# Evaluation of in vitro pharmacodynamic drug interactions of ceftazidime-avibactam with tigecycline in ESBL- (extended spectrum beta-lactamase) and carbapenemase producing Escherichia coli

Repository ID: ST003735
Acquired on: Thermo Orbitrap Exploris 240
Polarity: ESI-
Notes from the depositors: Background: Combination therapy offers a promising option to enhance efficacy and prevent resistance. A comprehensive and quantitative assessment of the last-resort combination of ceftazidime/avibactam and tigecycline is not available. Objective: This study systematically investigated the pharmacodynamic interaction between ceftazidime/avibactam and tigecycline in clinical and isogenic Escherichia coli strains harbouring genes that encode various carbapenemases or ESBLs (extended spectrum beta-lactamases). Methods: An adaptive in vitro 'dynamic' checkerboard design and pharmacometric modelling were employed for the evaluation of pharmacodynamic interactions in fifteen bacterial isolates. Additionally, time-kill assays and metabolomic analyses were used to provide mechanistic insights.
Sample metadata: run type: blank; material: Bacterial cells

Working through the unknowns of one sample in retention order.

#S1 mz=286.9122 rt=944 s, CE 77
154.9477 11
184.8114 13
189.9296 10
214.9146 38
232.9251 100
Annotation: Likely inorganic or metal-containing ion. This scan alone may not settle the call. Estimated probability 0.77.

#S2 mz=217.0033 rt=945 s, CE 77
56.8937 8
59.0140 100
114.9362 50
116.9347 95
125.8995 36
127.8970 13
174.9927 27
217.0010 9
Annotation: Losses from the precursor: C2H2O to 174.9927. No confident formula. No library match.

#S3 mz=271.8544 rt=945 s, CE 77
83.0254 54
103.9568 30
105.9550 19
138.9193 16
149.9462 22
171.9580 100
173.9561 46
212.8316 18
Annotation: Likely inorganic or metal-containing ion. Estimated probability 0.80.

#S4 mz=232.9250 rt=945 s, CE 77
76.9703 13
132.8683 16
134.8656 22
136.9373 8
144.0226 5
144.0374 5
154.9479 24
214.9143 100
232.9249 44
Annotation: Likely inorganic or metal-containing ion. Estimated probability 0.80.

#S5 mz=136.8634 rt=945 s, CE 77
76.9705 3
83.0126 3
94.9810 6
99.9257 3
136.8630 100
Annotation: Likely inorganic or metal-containing ion. Estimated probability 0.80.

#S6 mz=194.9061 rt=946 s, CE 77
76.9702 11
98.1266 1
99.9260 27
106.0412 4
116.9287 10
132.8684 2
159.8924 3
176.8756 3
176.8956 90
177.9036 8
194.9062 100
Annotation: Likely inorganic or metal-containing ion. Estimated probability 0.80.

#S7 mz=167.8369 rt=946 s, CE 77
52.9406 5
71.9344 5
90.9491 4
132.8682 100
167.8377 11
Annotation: Likely inorganic or metal-containing ion. Estimated probability 0.65.

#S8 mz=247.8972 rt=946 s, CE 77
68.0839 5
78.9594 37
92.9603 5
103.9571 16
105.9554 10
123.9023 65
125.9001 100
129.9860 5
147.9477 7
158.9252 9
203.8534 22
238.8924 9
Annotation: Likely inorganic or metal-containing ion. Estimated probability 0.80. The spectrum may be mixed.

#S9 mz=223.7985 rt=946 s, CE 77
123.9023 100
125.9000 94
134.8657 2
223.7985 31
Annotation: Likely inorganic or metal-containing ion. This scan alone may not settle the call. Estimated probability 0.78.

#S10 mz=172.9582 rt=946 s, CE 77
76.9702 33 CHO2S- loss of CH4O3S
85.9701 2
136.9373 4
154.9477 100 C2H3O4S2- loss of H2O
172.9585 6 precursor
Annotation: Ion formula probably C2H5O5S2-. Another ion of the same compound would help confirm this. Estimated probability 0.86.

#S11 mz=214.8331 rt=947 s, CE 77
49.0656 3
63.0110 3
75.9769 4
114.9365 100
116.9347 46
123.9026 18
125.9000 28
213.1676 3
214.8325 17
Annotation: Likely inorganic or metal-containing ion. Estimated probability 0.80.

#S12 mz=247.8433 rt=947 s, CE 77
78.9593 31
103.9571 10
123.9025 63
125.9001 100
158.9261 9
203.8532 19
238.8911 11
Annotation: Likely inorganic or metal-containing ion. Estimated probability 0.80.

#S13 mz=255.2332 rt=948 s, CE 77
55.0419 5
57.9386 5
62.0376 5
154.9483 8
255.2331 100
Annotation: Composition C16H31O2-; not identified further. This scan alone may not settle the call.

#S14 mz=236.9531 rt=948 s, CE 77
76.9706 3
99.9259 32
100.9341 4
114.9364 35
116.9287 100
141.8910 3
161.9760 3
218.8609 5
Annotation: Likely inorganic or metal-containing ion. This scan alone may not settle the call. Estimated probability 0.78.

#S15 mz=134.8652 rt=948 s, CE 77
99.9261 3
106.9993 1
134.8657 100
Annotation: Likely inorganic or metal-containing ion. This scan alone may not settle the call. Estimated probability 0.78.
